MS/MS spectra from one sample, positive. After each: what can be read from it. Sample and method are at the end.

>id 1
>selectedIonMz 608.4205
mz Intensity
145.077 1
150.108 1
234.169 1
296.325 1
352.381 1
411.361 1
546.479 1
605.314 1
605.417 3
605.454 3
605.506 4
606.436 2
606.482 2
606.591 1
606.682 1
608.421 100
Best ion formula, uncertain: C36H60NNaO3P+. Another ion of the same compound would help confirm this. Eluted at 473 s.

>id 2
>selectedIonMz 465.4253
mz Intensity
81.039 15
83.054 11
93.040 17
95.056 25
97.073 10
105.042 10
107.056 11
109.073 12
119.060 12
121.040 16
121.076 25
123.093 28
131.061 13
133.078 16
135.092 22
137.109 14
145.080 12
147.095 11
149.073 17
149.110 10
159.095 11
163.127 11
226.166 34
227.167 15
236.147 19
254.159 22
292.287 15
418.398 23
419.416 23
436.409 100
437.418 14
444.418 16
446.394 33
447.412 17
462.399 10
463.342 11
Fragments with one fitting formula: 135.092 C8H11N2+, 121.076 C7H9N2+, 119.060 C7H7N2+. Eluted at 430 s.

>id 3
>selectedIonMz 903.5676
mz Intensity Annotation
459.215 4
460.223 8 C27H30N3O4+
461.221 3 C31H29N2O2+
462.245 2
492.248 13
505.214 3
515.241 9 C30H33N3O5+•
516.251 4
519.241 12 C34H33NO4+•
520.243 44 C29H34N3O6+
521.246 13
533.257 3
547.270 5
548.272 7
549.280 4
575.266 25 C35H35N4O4+
576.270 8
591.257 3
593.279 6 C37H39NO6+•
594.281 3
605.269 4
606.282 45 C36H38N4O5+•
607.286 16
608.283 5
634.288 3
635.286 5 C37H39N4O6+
661.303 26 C39H41N4O6+
662.308 11
663.319 2
825.542 4 C51H73N2O7+ (loss of C4H2N2)
826.537 2 C50H72N3O7+ (loss of C5H3N)
885.555 22 C55H73N4O6+ (loss of H2O)
886.561 23 C55H74N4O6+•
887.568 8
888.564 3
903.568 100 C55H75N4O7+ precursor
Best ion formula, uncertain: C55H75N4O7+. A better scan would help confirm this. Eluted at 528 s.

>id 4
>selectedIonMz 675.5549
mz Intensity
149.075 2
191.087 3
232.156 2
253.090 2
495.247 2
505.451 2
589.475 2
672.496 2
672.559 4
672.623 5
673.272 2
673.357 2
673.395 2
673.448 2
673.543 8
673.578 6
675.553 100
Reads as inorganic or metal-containing ion. A better scan would help confirm this. Eluted at 525 s.

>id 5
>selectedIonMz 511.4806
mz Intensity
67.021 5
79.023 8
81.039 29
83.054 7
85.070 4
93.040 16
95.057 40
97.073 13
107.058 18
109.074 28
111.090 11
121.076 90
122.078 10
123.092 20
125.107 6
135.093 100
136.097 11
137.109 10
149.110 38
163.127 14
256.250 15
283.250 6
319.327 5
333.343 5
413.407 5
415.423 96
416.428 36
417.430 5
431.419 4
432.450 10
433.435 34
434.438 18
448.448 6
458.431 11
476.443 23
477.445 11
Mass differences fit H2O + NH3 to 476.443. Fragments with one fitting formula: 123.092 C7H11N2+. Eluted at 448 s.

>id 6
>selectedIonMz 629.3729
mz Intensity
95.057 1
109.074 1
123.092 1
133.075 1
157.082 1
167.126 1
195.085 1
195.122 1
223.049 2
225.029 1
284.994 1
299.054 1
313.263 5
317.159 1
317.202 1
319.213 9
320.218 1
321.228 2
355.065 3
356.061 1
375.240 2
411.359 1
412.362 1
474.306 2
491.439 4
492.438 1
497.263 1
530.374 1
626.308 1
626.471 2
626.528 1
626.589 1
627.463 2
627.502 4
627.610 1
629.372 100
Best ion formula, uncertain: C38H55NaO4P+. Another ion of the same compound would help confirm this. Eluted at 467 s.

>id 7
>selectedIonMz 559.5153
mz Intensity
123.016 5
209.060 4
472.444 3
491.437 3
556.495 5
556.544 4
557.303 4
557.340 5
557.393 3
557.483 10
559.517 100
Reads as inorganic or metal-containing ion. A better scan would help confirm this. Eluted at 523 s.

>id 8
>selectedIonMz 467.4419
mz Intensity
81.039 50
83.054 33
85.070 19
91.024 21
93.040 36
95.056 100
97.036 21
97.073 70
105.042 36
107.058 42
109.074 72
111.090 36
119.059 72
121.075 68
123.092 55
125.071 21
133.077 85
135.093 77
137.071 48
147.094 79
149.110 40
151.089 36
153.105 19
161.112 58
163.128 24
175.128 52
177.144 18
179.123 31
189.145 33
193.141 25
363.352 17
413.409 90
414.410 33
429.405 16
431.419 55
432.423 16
Mass differences fit 2 H2O to 431.419, 3 H2O to 413.409. Fragments with one fitting formula: 125.071 C6H9N2O+, 123.092 C7H11N2+. Eluted at 460 s.

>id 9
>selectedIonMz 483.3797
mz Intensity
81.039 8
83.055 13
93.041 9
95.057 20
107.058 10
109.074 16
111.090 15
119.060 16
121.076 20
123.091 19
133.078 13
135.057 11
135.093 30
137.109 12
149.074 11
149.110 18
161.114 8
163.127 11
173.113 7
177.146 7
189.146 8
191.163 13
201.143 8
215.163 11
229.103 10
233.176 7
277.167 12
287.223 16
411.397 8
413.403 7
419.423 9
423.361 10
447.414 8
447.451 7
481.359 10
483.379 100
Fragments with one fitting formula: 123.091 C7H11N2+, 121.076 C7H9N2+, 119.060 C7H7N2+. Eluted at 427 s.

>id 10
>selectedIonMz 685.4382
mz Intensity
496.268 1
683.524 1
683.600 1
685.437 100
The ion is C42H63NaO4P+. Another ion of the same compound would help confirm this. Eluted at 495 s.

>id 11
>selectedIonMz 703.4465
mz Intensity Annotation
439.198 16
495.263 99 C28H41NaO4P+
496.265 6
551.328 100
552.324 5
607.391 93 C38H56O4P+ (loss of C4H9NaO)
663.456 60 C42H64O4P+ (loss of HNaO)
701.413 8
Best ion formula, uncertain: C42H65NaO5P+. Eluted at 511 s.

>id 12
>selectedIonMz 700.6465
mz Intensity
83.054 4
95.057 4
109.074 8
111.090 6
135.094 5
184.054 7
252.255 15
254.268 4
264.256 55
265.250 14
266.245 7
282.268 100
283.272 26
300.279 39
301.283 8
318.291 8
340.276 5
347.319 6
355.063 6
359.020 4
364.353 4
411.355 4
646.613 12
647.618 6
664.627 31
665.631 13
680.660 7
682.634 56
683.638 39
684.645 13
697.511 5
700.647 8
Best ion formula, uncertain: C42H86NO6+. A better scan would help confirm this. Eluted at 443 s.

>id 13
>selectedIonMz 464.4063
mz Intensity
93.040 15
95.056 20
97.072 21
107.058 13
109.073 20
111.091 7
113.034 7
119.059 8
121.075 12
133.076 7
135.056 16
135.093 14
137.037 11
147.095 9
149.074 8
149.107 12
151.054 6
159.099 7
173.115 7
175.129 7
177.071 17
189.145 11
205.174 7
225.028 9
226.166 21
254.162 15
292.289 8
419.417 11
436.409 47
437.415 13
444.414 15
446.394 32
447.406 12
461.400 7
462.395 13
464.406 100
Mass differences fit H2O to 446.394, CO to 436.409. Fragments with one fitting formula: 149.107 C9H13N2+, 113.034 C4H5N2O2+. Eluted at 432 s.

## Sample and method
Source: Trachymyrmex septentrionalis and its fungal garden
Mass spectrometer: impact HD
Material: fungus garden
Latitude and longitude as deposited: 39.75 N, 74.58 W
Extract: dichloromethane:methanol 2:1
Chamber: bottom
Project: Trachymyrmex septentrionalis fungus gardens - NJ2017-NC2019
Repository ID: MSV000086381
